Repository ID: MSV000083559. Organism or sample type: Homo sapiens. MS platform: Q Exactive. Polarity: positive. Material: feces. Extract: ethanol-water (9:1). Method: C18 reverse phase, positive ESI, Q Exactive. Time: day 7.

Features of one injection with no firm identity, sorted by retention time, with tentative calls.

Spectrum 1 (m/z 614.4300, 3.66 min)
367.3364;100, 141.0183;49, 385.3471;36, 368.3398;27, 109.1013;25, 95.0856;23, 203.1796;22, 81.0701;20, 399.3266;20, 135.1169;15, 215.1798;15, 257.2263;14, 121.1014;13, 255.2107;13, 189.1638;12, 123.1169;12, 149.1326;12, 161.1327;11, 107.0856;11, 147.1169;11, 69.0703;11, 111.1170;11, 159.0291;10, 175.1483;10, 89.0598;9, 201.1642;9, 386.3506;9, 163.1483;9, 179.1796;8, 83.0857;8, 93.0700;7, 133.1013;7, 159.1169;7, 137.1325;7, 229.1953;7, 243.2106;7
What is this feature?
C33H60NO9+; most likely C33H56O9 as [M+NH4]+. No structure assigned. Class: Steroids and steroid derivatives.
Peak assignments: 385.3471: C27H45O+; 257.2263: C19H29+; 255.2107: C19H27+; 243.2106: C18H27+; 229.1953: C17H25+; 215.1798: C16H23+; 203.1796: C15H23+; 201.1642: C15H21+; 189.1638: C14H21+; 179.1796: C13H23+; 175.1483: C13H19+; 163.1483: C12H19+; 161.1327: C12H17+; 159.1169: C12H15+; 159.0291: C6H7O5+; 149.1326: C11H17+; 147.1169: C11H15+; 141.0183: C6H5O4+; 137.1325: C10H17+; 135.1169: C10H15+; 133.1013: C10H13+; 123.1169: C9H15+; 121.1014: C9H13+; 111.1170: C8H15+; 109.1013: C8H13+; 107.0856: C8H11+; 95.0856: C7H11+; 93.0700: C7H9+; 83.0857: C6H11+; 81.0701: C6H9+; 69.0703: C5H9+

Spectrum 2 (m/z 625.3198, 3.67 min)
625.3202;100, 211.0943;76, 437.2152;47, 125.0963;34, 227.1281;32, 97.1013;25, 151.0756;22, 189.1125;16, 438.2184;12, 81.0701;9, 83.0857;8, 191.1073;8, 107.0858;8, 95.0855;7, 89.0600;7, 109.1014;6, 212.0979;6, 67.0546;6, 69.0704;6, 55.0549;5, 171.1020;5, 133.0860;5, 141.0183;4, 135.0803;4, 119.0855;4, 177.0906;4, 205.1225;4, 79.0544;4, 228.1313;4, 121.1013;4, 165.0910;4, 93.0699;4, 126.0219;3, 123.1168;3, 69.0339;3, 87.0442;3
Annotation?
Best ion formula, uncertain: C30H50NaO12+.
Peak assignments: 625.3202: C30H50NaO12+ (precursor); 227.1281: C12H19O4+; 211.0943: C9H16NaO4+; 205.1225: C13H17O2+; 191.1073: C12H15O2+; 189.1125: C9H17O4+; 177.0906: C11H13O2+; 171.1020: C9H15O3+; 165.0910: C10H13O2+; 151.0756: C9H11O2+; 141.0183: C6H5O4+; 135.0803: C9H11O+; 133.0860: C6H13O3+; 125.0963: C8H13O+; 123.1168: C9H15+; 121.1013: C9H13+; 119.0855: C9H11+; 109.1014: C8H13+; 107.0858: C8H11+; 97.1013: C7H13+; 95.0855: C7H11+; 93.0699: C7H9+; 89.0600: C4H9O2+; 87.0442: C4H7O2+; 83.0857: C6H11+; 81.0701: C6H9+; 79.0544: C6H7+; 69.0704: C5H9+; 69.0339: C4H5O+; 67.0546: C5H7+; 55.0549: C4H7+

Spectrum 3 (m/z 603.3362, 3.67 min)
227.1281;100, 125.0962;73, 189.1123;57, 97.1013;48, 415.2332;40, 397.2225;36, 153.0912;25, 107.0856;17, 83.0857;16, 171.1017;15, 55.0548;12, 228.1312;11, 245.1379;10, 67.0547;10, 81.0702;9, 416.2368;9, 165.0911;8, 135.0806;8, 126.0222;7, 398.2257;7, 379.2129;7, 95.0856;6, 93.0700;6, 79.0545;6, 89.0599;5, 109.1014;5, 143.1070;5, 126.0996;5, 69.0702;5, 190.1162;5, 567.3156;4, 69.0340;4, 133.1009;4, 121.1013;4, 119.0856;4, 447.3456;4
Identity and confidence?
Best ion formula, uncertain: C30H51O12+.
Peak assignments: 567.3156: C30H47O10+ (2 H2O lost); 415.2332: C21H35O8+ (C9H16O4 lost); 397.2225: C21H33O7+; 379.2129: C21H31O6+; 245.1379: C12H21O5+; 227.1281: C12H19O4+; 189.1123: C9H17O4+; 171.1017: C9H15O3+; 165.0911: C10H13O2+; 153.0912: C9H13O2+; 143.1070: C8H15O2+; 135.0806: C9H11O+; 125.0962: C8H13O+; 109.1014: C8H13+; 107.0856: C8H11+; 97.1013: C7H13+; 95.0856: C7H11+; 93.0700: C7H9+; 89.0599: C4H9O2+; 83.0857: C6H11+; 81.0702: C6H9+; 79.0545: C6H7+; 69.0702: C5H9+; 69.0340: C4H5O+; 67.0547: C5H7+; 55.0548: C4H7+

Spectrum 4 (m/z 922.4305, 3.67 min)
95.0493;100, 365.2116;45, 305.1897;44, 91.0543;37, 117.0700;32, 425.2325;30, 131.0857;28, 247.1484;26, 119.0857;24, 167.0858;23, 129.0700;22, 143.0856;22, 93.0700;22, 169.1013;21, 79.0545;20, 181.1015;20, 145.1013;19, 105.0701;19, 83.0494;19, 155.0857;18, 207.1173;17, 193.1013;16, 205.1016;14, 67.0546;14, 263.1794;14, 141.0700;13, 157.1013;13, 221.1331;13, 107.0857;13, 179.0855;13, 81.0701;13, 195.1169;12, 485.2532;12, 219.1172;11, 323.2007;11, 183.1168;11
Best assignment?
By mass alone: 169.1013 C13H13+, 157.1013 C12H13+, 155.0857 C12H11+, 145.1013 C11H13+, 143.0856 C11H11+, 141.0700 C11H9+, 131.0857 C10H11+, 129.0700 C10H9+, 119.0857 C9H11+, 117.0700 C9H9+, 107.0857 C8H11+, 105.0701 C8H9+, 93.0700 C7H9+, 91.0543 C7H7+, 83.0494 C5H7O+, 81.0701 C6H9+, 79.0545 C6H7+, 67.0546 C5H7+. Possible markers: 91.0543 (benzyl or tropylium).

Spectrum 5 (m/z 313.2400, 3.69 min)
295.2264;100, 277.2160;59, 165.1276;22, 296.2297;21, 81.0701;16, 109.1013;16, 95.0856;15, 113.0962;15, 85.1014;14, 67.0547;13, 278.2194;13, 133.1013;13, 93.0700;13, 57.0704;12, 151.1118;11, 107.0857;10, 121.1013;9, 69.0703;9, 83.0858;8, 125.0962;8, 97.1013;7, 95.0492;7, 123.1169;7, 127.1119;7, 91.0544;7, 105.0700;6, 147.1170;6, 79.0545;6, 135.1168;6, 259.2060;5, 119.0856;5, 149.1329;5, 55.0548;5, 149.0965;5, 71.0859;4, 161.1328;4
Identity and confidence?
By mass alone: 135.1168 C10H15+, 123.1169 C9H15+, 121.1013 C9H13+, 109.1013 C8H13+, 107.0857 C8H11+, 105.0700 C8H9+, 97.1013 C7H13+, 95.0856 C7H11+, 93.0700 C7H9+, 91.0544 C7H7+, 85.1014 C6H13+, 83.0858 C6H11+, 81.0701 C6H9+, 79.0545 C6H7+, 69.0703 C5H9+, 67.0547 C5H7+, 57.0704 C4H9+.

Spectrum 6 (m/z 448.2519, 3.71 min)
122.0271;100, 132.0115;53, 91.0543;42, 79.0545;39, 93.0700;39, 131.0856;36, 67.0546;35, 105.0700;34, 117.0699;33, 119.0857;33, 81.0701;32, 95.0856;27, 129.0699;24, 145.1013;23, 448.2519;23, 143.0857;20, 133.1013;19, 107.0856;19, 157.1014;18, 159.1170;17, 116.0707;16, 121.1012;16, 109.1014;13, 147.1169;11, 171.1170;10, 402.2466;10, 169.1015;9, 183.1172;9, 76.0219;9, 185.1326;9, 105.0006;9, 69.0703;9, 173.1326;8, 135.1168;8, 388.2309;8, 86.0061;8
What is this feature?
Best ion formula, uncertain: C25H38NO4S+.
Peak assignments: 448.2519: C25H38NO4S+ (precursor); 402.2466: C24H36NO2S+ (CH2O2 lost); 388.2309: C23H34NO2S+ (C2H4O2 lost); 185.1326: C14H17+; 183.1172: C14H15+; 173.1326: C13H17+; 171.1170: C13H15+; 169.1015: C13H13+; 159.1170: C12H15+; 157.1014: C12H13+; 147.1169: C11H15+; 145.1013: C11H13+; 143.0857: C11H11+; 135.1168: C10H15+; 133.1013: C10H13+; 132.0115: C4H6NO2S+; 131.0856: C10H11+; 129.0699: C10H9+; 122.0271: C3H8NO2S+; 121.1012: C9H13+; 119.0857: C9H11+; 117.0699: C9H9+; 116.0707: C5H10NO2+; 109.1014: C8H13+; 107.0856: C8H11+; 105.0700: C8H9+; 105.0006: C3H5O2S+; 95.0856: C7H11+; 93.0700: C7H9+; 91.0543: C7H7+; 86.0061: C3H4NS+; 81.0701: C6H9+; 79.0545: C6H7+; 76.0219: C2H6NS+; 69.0703: C5H9+; 67.0546: C5H7+

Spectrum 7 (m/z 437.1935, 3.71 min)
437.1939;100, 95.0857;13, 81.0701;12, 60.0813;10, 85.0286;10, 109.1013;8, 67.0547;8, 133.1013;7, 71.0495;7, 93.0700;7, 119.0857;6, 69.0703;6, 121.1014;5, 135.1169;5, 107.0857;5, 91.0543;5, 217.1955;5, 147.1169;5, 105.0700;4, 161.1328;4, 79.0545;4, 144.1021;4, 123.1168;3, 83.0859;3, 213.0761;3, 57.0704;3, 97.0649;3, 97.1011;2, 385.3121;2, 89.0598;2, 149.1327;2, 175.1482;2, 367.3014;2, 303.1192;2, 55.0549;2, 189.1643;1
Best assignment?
C24H30NaO6+; most likely C24H30O6 as [M+Na]+. No structure assigned.
Peak assignments: 437.1939: C24H30NaO6+ (precursor); 303.1192: C15H20NaO5+ (C9H10O lost); 217.1955: C16H25+; 213.0761: C10H13O5+; 189.1643: C14H21+; 175.1482: C13H19+; 161.1328: C12H17+; 149.1327: C11H17+; 147.1169: C11H15+; 135.1169: C10H15+; 133.1013: C10H13+; 123.1168: C9H15+; 121.1014: C9H13+; 119.0857: C9H11+; 109.1013: C8H13+; 107.0857: C8H11+; 105.0700: C8H9+; 97.1011: C7H13+; 97.0649: C6H9O+; 95.0857: C7H11+; 93.0700: C7H9+; 91.0543: C7H7+; 85.0286: C4H5O2+; 83.0859: C6H11+; 81.0701: C6H9+; 79.0545: C6H7+; 71.0495: C4H7O+; 69.0703: C5H9+; 67.0547: C5H7+; 57.0704: C4H9+; 55.0549: C4H7+

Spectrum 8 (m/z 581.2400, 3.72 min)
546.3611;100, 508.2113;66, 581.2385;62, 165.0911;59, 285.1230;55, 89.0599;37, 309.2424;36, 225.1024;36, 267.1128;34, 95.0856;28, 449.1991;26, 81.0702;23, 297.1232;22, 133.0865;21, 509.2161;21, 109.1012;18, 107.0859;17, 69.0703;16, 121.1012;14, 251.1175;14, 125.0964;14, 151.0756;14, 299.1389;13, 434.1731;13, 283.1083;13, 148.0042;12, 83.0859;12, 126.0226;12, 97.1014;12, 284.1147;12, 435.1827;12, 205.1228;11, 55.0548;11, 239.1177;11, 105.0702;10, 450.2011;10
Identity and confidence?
Best ion formula, uncertain: C33H33N4O6+. A better scan would help confirm this.
Peak assignments: 581.2385: C33H33N4O6+ (precursor); 508.2113: C32H30NO5+ (CH3N3O lost); 449.1991: C28H25N4O2+ (C5H8O4 lost); 435.1827: C27H23N4O2+ (C6H10O4 lost); 299.1389: C17H19N2O3+; 297.1232: C17H17N2O3+; 285.1230: C16H17N2O3+; 284.1147: C13H18NO6+; 283.1083: C16H15N2O3+; 267.1128: C16H15N2O2+; 251.1175: C16H15N2O+; 239.1177: C15H15N2O+; 225.1024: C14H13N2O+; 205.1228: C13H17O2+; 165.0911: C10H13O2+; 151.0756: C9H11O2+; 125.0964: C8H13O+; 121.1012: C9H13+; 109.1012: C8H13+; 107.0859: C8H11+; 105.0702: C8H9+; 97.1014: C7H13+; 95.0856: C7H11+; 83.0859: C6H11+; 81.0702: C6H9+; 69.0703: C5H9+; 55.0548: C4H7+

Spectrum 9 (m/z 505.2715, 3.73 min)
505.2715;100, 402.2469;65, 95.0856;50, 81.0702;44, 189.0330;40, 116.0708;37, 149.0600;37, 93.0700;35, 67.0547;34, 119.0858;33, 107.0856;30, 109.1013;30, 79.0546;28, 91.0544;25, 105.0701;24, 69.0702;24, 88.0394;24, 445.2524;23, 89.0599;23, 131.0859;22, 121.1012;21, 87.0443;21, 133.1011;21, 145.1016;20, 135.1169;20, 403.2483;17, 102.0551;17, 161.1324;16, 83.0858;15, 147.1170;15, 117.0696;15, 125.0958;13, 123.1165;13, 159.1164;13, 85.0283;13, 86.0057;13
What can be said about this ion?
Losses from the precursor: C2H4O2 to 445.2524. By mass alone: 161.1324 C12H17+, 159.1164 C12H15+, 147.1170 C11H15+, 145.1016 C11H13+, 135.1169 C10H15+, 133.1011 C10H13+, 131.0859 C10H11+, 123.1165 C9H15+, 121.1012 C9H13+, 119.0858 C9H11+, 117.0696 C9H9+, 116.0708 C5H10NO2+, 109.1013 C8H13+, 107.0856 C8H11+, 105.0701 C8H9+, 102.0551 C4H8NO2+, 95.0856 C7H11+, 93.0700 C7H9+, 91.0544 C7H7+, 89.0599 C4H9O2+, 88.0394 C3H6NO2+, 87.0443 C4H7O2+, 85.0283 C4H5O2+, 83.0858 C6H11+, 81.0702 C6H9+, 79.0546 C6H7+, 69.0702 C5H9+, 67.0547 C5H7+. Possible markers: 91.0544 (benzyl or tropylium), 89.0599 (polyethylene glycol unit).

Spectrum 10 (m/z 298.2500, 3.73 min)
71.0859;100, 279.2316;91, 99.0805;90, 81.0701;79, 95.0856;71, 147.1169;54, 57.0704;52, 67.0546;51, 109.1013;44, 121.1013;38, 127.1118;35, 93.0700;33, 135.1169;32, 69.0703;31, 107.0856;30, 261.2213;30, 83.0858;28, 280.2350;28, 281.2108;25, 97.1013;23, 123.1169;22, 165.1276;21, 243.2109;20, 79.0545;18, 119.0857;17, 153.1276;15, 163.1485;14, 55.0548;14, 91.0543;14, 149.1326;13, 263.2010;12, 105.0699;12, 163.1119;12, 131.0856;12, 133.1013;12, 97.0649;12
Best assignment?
By mass alone: 163.1485 C12H19+, 149.1326 C11H17+, 147.1169 C11H15+, 135.1169 C10H15+, 133.1013 C10H13+, 123.1169 C9H15+, 121.1013 C9H13+, 119.0857 C9H11+, 109.1013 C8H13+, 107.0856 C8H11+, 105.0699 C8H9+, 97.1013 C7H13+, 95.0856 C7H11+, 93.0700 C7H9+, 91.0543 C7H7+, 83.0858 C6H11+, 81.0701 C6H9+, 79.0545 C6H7+, 71.0859 C5H11+, 69.0703 C5H9+, 67.0546 C5H7+, 57.0704 C4H9+, 55.0548 C4H7+. Tentative formulas, best first: C16H32N3O2+ (96% of fragment height).

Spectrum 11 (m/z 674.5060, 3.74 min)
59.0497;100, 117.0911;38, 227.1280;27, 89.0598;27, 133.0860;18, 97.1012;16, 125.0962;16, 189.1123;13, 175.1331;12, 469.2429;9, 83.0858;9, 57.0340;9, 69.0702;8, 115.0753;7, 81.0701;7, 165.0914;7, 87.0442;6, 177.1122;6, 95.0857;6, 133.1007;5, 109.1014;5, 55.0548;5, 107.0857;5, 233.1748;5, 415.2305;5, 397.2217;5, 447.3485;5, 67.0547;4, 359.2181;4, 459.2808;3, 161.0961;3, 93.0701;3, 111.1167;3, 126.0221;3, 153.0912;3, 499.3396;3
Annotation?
[M+NH4]+ of C33H68O12, probably PPG (11), CC(O)COC(C)COC(C)COC(C)COC(C)COC(C)COC(C)COC(C)COC(C)COC(C)COC(C)CO. Class: Organooxygen compounds. A better scan would help confirm this.
Ranked candidates for C33H68O12 [M+NH4]+: PPG (11), CC(O)COC(C)COC(C)COC(C)COC(C)COC(C)COC(C)COC(C)COC(C)COC(C)COC(C)CO (78%); none of these (22%)
Peak assignments: 233.1748: C12H25O4+; 227.1280: C12H19O4+; 189.1123: C9H17O4+; 177.1122: C8H17O4+; 175.1331: C9H19O3+; 165.0914: C10H13O2+; 133.1007: C10H13+; 133.0860: C6H13O3+; 125.0962: C8H13O+; 117.0911: C6H13O2+; 115.0753: C6H11O2+; 109.1014: C8H13+; 107.0857: C8H11+; 97.1012: C7H13+; 95.0857: C7H11+; 89.0598: C4H9O2+; 87.0442: C4H7O2+; 83.0858: C6H11+; 81.0701: C6H9+; 69.0702: C5H9+; 67.0547: C5H7+; 59.0497: C3H7O+; 57.0340: C3H5O+; 55.0548: C4H7+

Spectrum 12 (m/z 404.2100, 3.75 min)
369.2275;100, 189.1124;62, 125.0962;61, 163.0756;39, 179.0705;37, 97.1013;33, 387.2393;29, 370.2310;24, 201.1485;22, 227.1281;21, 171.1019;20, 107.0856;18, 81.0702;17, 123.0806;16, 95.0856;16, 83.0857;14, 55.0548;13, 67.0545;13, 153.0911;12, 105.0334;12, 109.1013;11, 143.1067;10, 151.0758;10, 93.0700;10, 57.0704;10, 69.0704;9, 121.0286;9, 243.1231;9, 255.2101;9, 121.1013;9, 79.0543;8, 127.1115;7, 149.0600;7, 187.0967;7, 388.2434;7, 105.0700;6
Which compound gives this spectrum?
By mass alone: 121.1013 C9H13+, 109.1013 C8H13+, 107.0856 C8H11+, 105.0700 C8H9+, 97.1013 C7H13+, 95.0856 C7H11+, 93.0700 C7H9+, 83.0857 C6H11+, 81.0702 C6H9+, 79.0543 C6H7+, 69.0704 C5H9+, 67.0545 C5H7+, 57.0704 C4H9+, 55.0548 C4H7+.

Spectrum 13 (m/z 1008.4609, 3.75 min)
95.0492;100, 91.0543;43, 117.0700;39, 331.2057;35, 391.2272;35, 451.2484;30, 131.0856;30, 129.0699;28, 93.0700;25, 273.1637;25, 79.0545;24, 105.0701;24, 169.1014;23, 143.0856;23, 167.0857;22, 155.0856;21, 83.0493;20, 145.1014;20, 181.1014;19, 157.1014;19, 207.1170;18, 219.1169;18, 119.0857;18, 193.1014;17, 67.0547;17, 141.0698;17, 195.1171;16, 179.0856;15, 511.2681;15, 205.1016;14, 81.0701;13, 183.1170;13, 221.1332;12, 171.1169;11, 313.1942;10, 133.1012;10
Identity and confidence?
By mass alone: 171.1169 C13H15+, 169.1014 C13H13+, 157.1014 C12H13+, 155.0856 C12H11+, 145.1014 C11H13+, 143.0856 C11H11+, 141.0698 C11H9+, 133.1012 C10H13+, 131.0856 C10H11+, 129.0699 C10H9+, 119.0857 C9H11+, 117.0700 C9H9+, 105.0701 C8H9+, 93.0700 C7H9+, 91.0543 C7H7+, 81.0701 C6H9+, 79.0545 C6H7+, 67.0547 C5H7+. Possible markers: 91.0543 (benzyl or tropylium).

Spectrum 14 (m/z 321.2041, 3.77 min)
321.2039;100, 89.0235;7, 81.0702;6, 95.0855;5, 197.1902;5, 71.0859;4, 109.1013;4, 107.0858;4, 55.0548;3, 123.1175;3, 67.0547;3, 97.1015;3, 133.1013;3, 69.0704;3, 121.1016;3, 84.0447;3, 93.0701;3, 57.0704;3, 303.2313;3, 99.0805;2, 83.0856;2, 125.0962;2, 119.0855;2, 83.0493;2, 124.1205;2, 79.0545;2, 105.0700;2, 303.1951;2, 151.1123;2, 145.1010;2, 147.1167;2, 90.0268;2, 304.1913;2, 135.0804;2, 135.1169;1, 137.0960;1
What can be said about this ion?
A weak lead: FA 17:2;O2, C17H30O4, [M+Na]+.
Peak assignments: 321.2039: C17H30NaO4+ (precursor); 303.1951: C17H28NaO3+ (H2O lost); 197.1902: C13H25O+ (C4H5NaO3 lost); 151.1123: C10H15O+ (C7H15NaO3 lost); 147.1167: C11H15+ (C6H15NaO4 lost); 145.1010: C11H13+ (C6H17NaO4 lost); 137.0960: C9H13O+ (C8H17NaO3 lost); 135.1169: C10H15+ (C7H15NaO4 lost); 135.0804: C9H11O+ (C8H19NaO3 lost); 133.1013: C10H13+ (C7H17NaO4 lost); 125.0962: C8H13O+ (C9H17NaO3 lost); 123.1175: C9H15+ (C8H15NaO4 lost); 121.1016: C9H13+; 119.0855: C9H11+; 109.1013: C8H13+; 107.0858: C8H11+; 105.0700: C8H9+; 99.0805: C6H11O+; 97.1015: C7H13+; 95.0855: C7H11+; 93.0701: C7H9+; 89.0235: C3H5O3+; 83.0856: C6H11+; 83.0493: C5H7O+; 81.0702: C6H9+; 79.0545: C6H7+; 71.0859: C5H11+; 69.0704: C5H9+; 67.0547: C5H7+; 57.0704: C4H9+; 55.0548: C4H7+

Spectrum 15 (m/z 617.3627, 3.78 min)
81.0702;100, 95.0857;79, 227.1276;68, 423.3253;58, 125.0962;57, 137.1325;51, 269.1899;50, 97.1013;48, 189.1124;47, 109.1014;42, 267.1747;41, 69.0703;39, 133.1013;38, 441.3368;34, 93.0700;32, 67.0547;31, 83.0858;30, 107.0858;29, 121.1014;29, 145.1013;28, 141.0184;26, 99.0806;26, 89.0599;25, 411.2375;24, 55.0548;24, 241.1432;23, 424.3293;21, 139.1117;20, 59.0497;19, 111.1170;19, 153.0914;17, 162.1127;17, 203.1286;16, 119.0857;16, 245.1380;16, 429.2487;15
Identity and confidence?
By mass alone: 145.1013 C11H13+, 137.1325 C10H17+, 133.1013 C10H13+, 121.1014 C9H13+, 119.0857 C9H11+, 111.1170 C8H15+, 109.1014 C8H13+, 107.0858 C8H11+, 97.1013 C7H13+, 95.0857 C7H11+, 93.0700 C7H9+, 89.0599 C4H9O2+, 83.0858 C6H11+, 81.0702 C6H9+, 69.0703 C5H9+, 67.0547 C5H7+, 59.0497 C3H7O+, 55.0548 C4H7+. Possible markers: 89.0599 (polyethylene glycol unit).

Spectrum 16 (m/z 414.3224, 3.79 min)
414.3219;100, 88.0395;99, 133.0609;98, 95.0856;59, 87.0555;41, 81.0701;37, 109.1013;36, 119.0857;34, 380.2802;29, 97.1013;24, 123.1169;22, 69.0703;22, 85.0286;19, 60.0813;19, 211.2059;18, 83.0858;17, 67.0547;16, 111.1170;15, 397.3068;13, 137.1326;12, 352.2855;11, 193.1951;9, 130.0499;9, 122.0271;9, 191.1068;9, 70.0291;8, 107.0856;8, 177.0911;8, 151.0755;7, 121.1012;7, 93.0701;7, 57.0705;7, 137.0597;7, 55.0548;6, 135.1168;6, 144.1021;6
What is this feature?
Best ion formula, uncertain: C23H44NO5+.
Peak assignments: 414.3219: C23H44NO5+ (precursor); 380.2802: C22H38NO4+ (CH6O lost); 352.2855: C21H38NO3+ (C2H6O2 lost); 211.2059: C14H27O+; 193.1951: C14H25+; 191.1068: C12H15O2+; 177.0911: C11H13O2+; 151.0755: C9H11O2+; 144.1021: C7H14NO2+; 137.1326: C10H17+; 137.0597: C8H9O2+; 135.1168: C10H15+; 130.0499: C5H8NO3+; 123.1169: C9H15+; 121.1012: C9H13+; 119.0857: C9H11+; 111.1170: C8H15+; 109.1013: C8H13+; 107.0856: C8H11+; 97.1013: C7H13+; 95.0856: C7H11+; 93.0701: C7H9+; 88.0395: C3H6NO2+; 85.0286: C4H5O2+; 83.0858: C6H11+; 81.0701: C6H9+; 70.0291: C3H4NO+; 69.0703: C5H9+; 67.0547: C5H7+; 60.0813: C3H10N+; 57.0705: C4H9+; 55.0548: C4H7+
